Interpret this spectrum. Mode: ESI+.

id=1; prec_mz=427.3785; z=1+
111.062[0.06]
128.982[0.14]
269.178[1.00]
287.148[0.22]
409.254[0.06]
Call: The ion is C26H51O4+. A better scan would help confirm this. Much of the strong signal is not assigned to this ion. Eluted at 5.4 min.

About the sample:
Organism or sample type: Mus musculus
Acquired on: LTQ Orbitrap Velos Pro
Study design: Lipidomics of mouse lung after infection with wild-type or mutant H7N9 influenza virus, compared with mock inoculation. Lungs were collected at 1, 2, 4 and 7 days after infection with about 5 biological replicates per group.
Material: lung
Method: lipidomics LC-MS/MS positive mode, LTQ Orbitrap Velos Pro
Time: 1 days
Dataset: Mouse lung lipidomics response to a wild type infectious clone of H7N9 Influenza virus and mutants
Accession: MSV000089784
